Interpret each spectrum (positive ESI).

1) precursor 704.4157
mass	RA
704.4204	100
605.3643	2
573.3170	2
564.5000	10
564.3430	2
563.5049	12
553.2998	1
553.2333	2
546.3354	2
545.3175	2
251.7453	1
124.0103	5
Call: Tentative composition C34H59N5NaO9+. Another ion of the same compound would help confirm this. RT = 145 s

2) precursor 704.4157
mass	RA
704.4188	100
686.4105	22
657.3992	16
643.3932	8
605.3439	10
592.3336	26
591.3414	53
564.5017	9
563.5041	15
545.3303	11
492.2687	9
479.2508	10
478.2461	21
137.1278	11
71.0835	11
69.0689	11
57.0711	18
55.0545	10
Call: Tentative composition C34H59N5NaO9+. Another ion of the same compound would help confirm this. (p = 0.69). RT = 145 s.
Assigned peaks: m/z 55.0545 C4H7+; m/z 57.0711 C4H9+; m/z 69.0689 C5H9+; m/z 686.4105 C34H57N5NaO8+ (loss of H2O); m/z 704.4188 C34H59N5NaO9+ precursor

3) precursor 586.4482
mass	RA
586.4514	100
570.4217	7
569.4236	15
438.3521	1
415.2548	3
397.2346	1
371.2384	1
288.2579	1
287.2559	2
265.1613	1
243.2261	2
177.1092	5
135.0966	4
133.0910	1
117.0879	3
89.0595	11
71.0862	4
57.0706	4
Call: Tentative composition C29H64NO10+. Class: Organooxygen compounds. (p = 0.78). RT = 146 s.
Assigned peaks: m/z 57.0706 C4H9+; m/z 71.0862 C5H11+; m/z 89.0595 C4H9O2+; m/z 265.1613 C12H25O6+; m/z 287.2559 C17H35O3+; m/z 415.2548 C18H39O10+ (loss of C11H25N); m/z 438.3521 C26H48NO4+ (loss of C3H16O6); m/z 569.4236 C29H61O10+ (loss of NH3); m/z 570.4217 C28H60NO10+ (loss of CH4); m/z 586.4514 C29H64NO10+ precursor

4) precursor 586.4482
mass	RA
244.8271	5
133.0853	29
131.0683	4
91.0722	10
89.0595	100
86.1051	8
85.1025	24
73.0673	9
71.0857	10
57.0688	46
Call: [M+NH4]+ of C29H60O10; a weak lead is CCCCCCCCCCCOCCOCCOCCOCCOCCOCCOCCOCCOCCO or something close to it. Class: Organooxygen compounds. (p = 0.51). RT = 146 s.
Chance of each structure for C29H60O10 [M+NH4]+: CCCCCCCCCCCOCCOCCOCCOCCOCCOCCOCCOCCOCCO 0.51; something else 0.49
Assigned peaks: m/z 57.0688 C4H9+; m/z 71.0857 C5H11+; m/z 85.1025 C6H13+; m/z 89.0595 C4H9O2+; m/z 131.0683 C6H11O3+; m/z 133.0853 C6H13O3+

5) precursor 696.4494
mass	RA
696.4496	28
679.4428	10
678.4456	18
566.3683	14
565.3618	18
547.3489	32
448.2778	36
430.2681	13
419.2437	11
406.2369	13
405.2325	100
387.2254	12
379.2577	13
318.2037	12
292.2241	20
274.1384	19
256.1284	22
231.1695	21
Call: Tentative composition C35H62N5O9+. This scan alone may not settle the call. (p = 0.73). RT = 148 s.
Chance of each structure for C35H61N5O9 [M+H]+: Stephensiolide J, CCCCCCCCC=CCCCC(=O)NC1C(=O)NC(CO)C(=O)NC(CO)C(=O)NC(C(C)C)C(=O)NC(C(C)CC)C(=O)OC1C 0.27; something else 0.73
Assigned peaks: m/z 231.1695 C11H23N2O3+; m/z 256.1284 C11H18N3O4+; m/z 274.1384 C11H20N3O5+; m/z 405.2325 C17H33N4O7+; m/z 419.2437 C24H35O6+; m/z 678.4456 C35H60N5O8+ (loss of H2O); m/z 696.4496 C35H62N5O9+ precursor

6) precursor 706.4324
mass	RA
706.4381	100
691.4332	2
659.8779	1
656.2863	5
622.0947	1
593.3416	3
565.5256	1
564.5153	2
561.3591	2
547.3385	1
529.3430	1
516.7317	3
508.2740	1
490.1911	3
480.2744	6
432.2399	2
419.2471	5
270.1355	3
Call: Likely formula C34H61N5O9 ([M+Na]+, ion C34H61N5NaO9+). Class: Peptidomimetics. This scan alone may not settle the call. (p = 0.92). RT = 151 s.
Chance of each structure for C34H61N5O9 [M+Na]+: Stephensiolide K, CCCCCCCCCCCC(=O)NC1C(=O)NC(CO)C(=O)NC(CO)C(=O)NC(C(C)CC)C(=O)NC(C(C)CC)C(=O)OC1C 0.17; CCCCCCC1CC(=O)NC(CC(C)C)C(=O)NC(CO)C(=O)NC(C(C)O)C(=O)NC(CC(C)C)C(=O)NC(C(C)CC)C(=O)O1 (in silico) 0.03; something else 0.80

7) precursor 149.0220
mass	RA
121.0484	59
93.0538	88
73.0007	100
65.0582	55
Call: The ion is C8H5O3+. This scan alone may not settle the call. RT = 152 s

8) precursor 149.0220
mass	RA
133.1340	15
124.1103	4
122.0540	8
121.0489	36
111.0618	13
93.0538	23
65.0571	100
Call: Tentative composition C8H5O3+. This scan alone may not settle the call. Some main peaks are unassigned, so the spectrum may be mixed. RT = 152 s

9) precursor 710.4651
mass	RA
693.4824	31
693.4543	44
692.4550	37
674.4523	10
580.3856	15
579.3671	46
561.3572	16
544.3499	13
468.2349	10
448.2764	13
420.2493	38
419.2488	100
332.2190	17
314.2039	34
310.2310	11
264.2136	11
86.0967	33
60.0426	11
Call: Mass differences fit H2O to 692.4550. Fragments with one fitting formula: 86.0967 C5H12N+, 60.0426 C2H6NO+. Formula candidates: C42H64NO8+ (91% of fragment height). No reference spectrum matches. RT = 153 s

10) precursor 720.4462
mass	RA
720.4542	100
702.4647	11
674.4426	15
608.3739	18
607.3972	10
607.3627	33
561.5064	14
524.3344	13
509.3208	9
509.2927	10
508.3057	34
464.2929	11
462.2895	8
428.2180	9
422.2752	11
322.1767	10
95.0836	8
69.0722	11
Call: Mass differences fit CH2O2 to 674.4426. No confident formula. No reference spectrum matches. RT = 156 s

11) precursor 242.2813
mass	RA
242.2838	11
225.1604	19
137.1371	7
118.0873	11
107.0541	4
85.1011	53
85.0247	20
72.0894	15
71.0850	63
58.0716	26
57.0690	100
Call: The ion is C16H36N+. Class: Organonitrogen compounds. This scan alone may not settle the call. (p = 0.95). RT = 156 s.
Assigned peaks: m/z 57.0690 C4H9+ (loss of C12H27N); m/z 71.0850 C5H11+ (loss of C11H25N); m/z 85.1011 C6H13+ (loss of C10H23N); m/z 242.2838 C16H36N+ precursor

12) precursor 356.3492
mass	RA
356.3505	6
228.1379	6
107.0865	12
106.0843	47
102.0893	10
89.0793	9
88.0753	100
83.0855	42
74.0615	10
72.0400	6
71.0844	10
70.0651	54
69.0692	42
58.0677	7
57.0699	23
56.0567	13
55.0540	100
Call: [M+H]+ of C22H45NO2; a weak lead is n-oleyldiethanolamine, CCCCCCCCC=CCCCCCCCCN(CCO)CCO or something close to it. (p = 0.69). RT = 158 s.
Chance of each structure for C22H45NO2 [M+H]+: n-oleyldiethanolamine, CCCCCCCCC=CCCCCCCCCN(CCO)CCO 0.69; something else 0.31
Assigned peaks: m/z 55.0540 C4H7+; m/z 57.0699 C4H9+; m/z 69.0692 C5H9+; m/z 70.0651 C4H8N+; m/z 71.0844 C5H11+; m/z 83.0855 C6H11+; m/z 88.0753 C4H10NO+; m/z 106.0843 C4H12NO2+; m/z 356.3505 C22H46NO2+ precursor

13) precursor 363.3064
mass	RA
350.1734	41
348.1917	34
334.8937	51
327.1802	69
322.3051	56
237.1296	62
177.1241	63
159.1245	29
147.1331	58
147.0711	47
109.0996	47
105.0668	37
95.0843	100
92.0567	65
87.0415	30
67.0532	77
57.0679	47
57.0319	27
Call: Tentative composition C20H43O5+. This scan alone may not settle the call. Some main peaks are unassigned, so the spectrum may be mixed. RT = 158 s

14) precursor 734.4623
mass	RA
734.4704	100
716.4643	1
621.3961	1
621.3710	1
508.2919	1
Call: Tentative composition C36H65N5NaO9+. This scan alone may not settle the call. (p = 0.75). RT = 159 s

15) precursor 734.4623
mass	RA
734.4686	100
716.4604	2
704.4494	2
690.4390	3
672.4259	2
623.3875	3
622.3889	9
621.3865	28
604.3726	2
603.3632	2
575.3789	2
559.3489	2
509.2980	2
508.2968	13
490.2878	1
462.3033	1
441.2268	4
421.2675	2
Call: Tentative composition C36H65N5NaO9+. (p = 0.69). RT = 159 s.
Chance of each structure for C36H65N5O9 [M+Na]+: CCCCCCCCCCC1OC(=O)CNC(=O)C(C(C)O)NC(=O)C(CO)NC(=O)C(C(C)CC)NC(=O)C(CC(C)C)N(C)C(=O)C1C 0.14; something else 0.86
Assigned peaks: m/z 704.4494 C35H63N5NaO8+ (loss of CH2O); m/z 716.4604 C36H63N5NaO8+ (loss of H2O); m/z 734.4686 C36H65N5NaO9+ precursor

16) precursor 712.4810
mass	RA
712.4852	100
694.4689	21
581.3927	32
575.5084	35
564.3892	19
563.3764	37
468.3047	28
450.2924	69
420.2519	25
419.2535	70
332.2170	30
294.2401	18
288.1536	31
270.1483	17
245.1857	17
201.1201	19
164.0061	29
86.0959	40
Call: A weak lead: PE 32:1, C37H72NO8P, [M+Na]+. This scan alone may not settle the call. (p = 0.57). RT = 160 s.
Assigned peaks: m/z 86.0959 C5H12N+; m/z 164.0061 C2H8NNaO4P+; m/z 245.1857 C15H26NaO+; m/z 332.2170 C18H31NNaO3+; m/z 468.3047 C22H47NO7P+; m/z 581.3927 C31H59NaO6P+ (loss of C6H13NO2); m/z 694.4689 C37H70NNaO7P+ (loss of H2O); m/z 712.4852 C37H72NNaO8P+ precursor

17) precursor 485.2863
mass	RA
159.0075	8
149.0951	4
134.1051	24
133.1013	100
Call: [M+H]+ of C29H40O6, probably CCCc1ccc(C2OC(C(O)CO)C3OC(c4ccc(CCC)cc4)OC(CCC)C3O2)cc1. Class: Benzene and substituted derivatives. (p = 0.72). RT = 160 s.
Chance of each structure for C29H40O6 [M+H]+: CCCc1ccc(C2OC(C(O)CO)C3OC(c4ccc(CCC)cc4)OC(CCC)C3O2)cc1 0.72; something else 0.28
Assigned peaks: m/z 133.1013 C10H13+; m/z 149.0951 C10H13O+

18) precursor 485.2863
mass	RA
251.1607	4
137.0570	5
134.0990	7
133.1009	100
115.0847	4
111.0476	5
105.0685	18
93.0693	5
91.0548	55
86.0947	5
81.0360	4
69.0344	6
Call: [M+H]+ of C29H40O6, probably CCCc1ccc(C2OC(C(O)CO)C3OC(c4ccc(CCC)cc4)OC(CCC)C3O2)cc1. Class: Benzene and substituted derivatives. (p = 0.79). RT = 160 s.
Chance of each structure for C29H40O6 [M+H]+: CCCc1ccc(C2OC(C(O)CO)C3OC(c4ccc(CCC)cc4)OC(CCC)C3O2)cc1 0.79; something else 0.21
Assigned peaks: m/z 69.0344 C4H5O+; m/z 91.0548 C7H7+ benzyl/tropylium; m/z 93.0693 C7H9+; m/z 105.0685 C8H9+; m/z 133.1009 C10H13+

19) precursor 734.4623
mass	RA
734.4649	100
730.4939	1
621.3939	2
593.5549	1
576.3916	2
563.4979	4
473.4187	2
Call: Tentative composition C36H65N5NaO9+. This scan alone may not settle the call. (p = 0.79). RT = 161 s

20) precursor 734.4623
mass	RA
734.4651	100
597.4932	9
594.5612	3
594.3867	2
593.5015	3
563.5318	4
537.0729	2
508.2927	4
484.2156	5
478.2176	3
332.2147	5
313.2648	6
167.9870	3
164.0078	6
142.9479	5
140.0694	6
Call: Tentative composition C36H65N5NaO9+. This scan alone may not settle the call. (p = 0.79). RT = 161 s.
Assigned peaks: m/z 140.0694 C7H10NO2+; m/z 313.2648 C21H33N2+; m/z 478.2176 C21H33N3NaO8+; m/z 593.5015 C34H65N4O4+ (loss of C2NNaO5); m/z 597.4932 C33H65N4O5+ (loss of C3NNaO4); m/z 734.4651 C36H65N5NaO9+ precursor

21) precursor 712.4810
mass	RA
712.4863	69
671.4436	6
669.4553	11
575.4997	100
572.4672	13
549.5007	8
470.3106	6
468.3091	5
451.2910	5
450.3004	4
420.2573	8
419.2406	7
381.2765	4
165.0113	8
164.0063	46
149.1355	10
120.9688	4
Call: Likely formula C37H72NO8P ([M+Na]+, ion C37H72NNaO8P+). This scan alone may not settle the call. (p = 0.75). RT = 161 s.
Assigned peaks: m/z 120.9688 C2H2O4P+; m/z 164.0063 C2H8NNaO4P+; m/z 451.2910 C24H45NaO4P+; m/z 468.3091 C22H47NO7P+; m/z 549.5007 C32H70O4P+ (loss of C5H2NNaO4); m/z 575.4997 C35H68NaO4+ (loss of C2H4NO4P); m/z 712.4863 C37H72NNaO8P+ precursor

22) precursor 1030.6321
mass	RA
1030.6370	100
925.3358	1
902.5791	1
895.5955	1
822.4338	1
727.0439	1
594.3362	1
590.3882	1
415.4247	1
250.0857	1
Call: [M+Na]+ of C51H89N7O13; a weak lead is Surfactin A, CC(C)CCCCCCCC1CC(=O)NC(CCC(=O)O)C(=O)NC(CC(C)C)C(=O)NC(CC(C)C)C(=O)NC(C(C)C)C(=O)NC(CC(=O)O)C(=O)NC(CC(C)C)C(=O)NC(CC(C)C)C(=O)O1 or something close to it. This scan alone may not settle the call. (p = 0.52). RT = 163 s.
Chance of each structure for C51H89N7O13 [M+Na]+: Surfactin A, CC(C)CCCCCCCC1CC(=O)NC(CCC(=O)O)C(=O)NC(CC(C)C)C(=O)NC(CC(C)C)C(=O)NC(C(C)C)C(=O)NC(CC(=O)O)C(=O)NC(CC(C)C)C(=O)NC(CC(C)C)C(=O)O1 0.52; CCC(C)CCCCCCC1CC(=O)NC(CCC(=O)O)C(=O)NC(CC(C)C)C(=O)NC(CC(C)C)C(=O)NC(C(C)C)C(=O)NC(CC(=O)O)C(=O)NC(CC(C)C)C(=O)NC(CC(C)C)C(=O)O1 0.10; something else 0.38

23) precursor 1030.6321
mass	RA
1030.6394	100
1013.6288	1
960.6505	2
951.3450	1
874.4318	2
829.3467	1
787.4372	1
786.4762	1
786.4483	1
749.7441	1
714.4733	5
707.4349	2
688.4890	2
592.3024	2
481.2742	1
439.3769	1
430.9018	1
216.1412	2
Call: [M+Na]+ of C51H89N7O13; a weak lead is Surfactin A, CC(C)CCCCCCCC1CC(=O)NC(CCC(=O)O)C(=O)NC(CC(C)C)C(=O)NC(CC(C)C)C(=O)NC(C(C)C)C(=O)NC(CC(=O)O)C(=O)NC(CC(C)C)C(=O)NC(CC(C)C)C(=O)O1 or something close to it. This scan alone may not settle the call. (p = 0.53). RT = 163 s.
Chance of each structure for C51H89N7O13 [M+Na]+: Surfactin A, CC(C)CCCCCCCC1CC(=O)NC(CCC(=O)O)C(=O)NC(CC(C)C)C(=O)NC(CC(C)C)C(=O)NC(C(C)C)C(=O)NC(CC(=O)O)C(=O)NC(CC(C)C)C(=O)NC(CC(C)C)C(=O)O1 0.53; CCC(C)CCCCCCC1CC(=O)NC(CCC(=O)O)C(=O)NC(CC(C)C)C(=O)NC(CC(C)C)C(=O)NC(C(C)C)C(=O)NC(CC(=O)O)C(=O)NC(CC(C)C)C(=O)NC(CC(C)C)C(=O)O1 0.10; something else 0.37
Assigned peaks: m/z 216.1412 C6H19N5NaO2+; m/z 1030.6394 C51H89N7NaO13+ precursor

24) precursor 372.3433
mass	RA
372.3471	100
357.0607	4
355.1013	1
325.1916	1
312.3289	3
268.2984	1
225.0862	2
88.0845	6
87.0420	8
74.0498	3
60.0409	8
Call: Tentative composition C22H46NO3+. This scan alone may not settle the call. RT = 163 s

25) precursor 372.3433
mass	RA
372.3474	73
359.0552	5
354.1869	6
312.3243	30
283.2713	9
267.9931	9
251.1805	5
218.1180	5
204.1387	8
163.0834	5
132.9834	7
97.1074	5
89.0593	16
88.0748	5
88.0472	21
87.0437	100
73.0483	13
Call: Tentative composition C22H46NO3+. This scan alone may not settle the call. (p = 0.75). RT = 163 s.
Assigned peaks: m/z 87.0437 C4H7O2+; m/z 88.0748 C4H10NO+; m/z 312.3243 C20H42NO+ (loss of C2H4O2); m/z 372.3474 C22H46NO3+ precursor

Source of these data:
Source: Antarctic bacteria
Instrument: Agilent QTOF
Study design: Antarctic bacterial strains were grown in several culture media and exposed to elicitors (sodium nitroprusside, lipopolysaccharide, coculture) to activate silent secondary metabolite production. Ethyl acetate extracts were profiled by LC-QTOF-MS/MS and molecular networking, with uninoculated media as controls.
Treatment: untreated control
Medium: R2YE
Dataset: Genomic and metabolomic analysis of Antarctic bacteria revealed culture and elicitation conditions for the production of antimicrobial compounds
Keywords: Metabolome, Antarctic, Bacteria
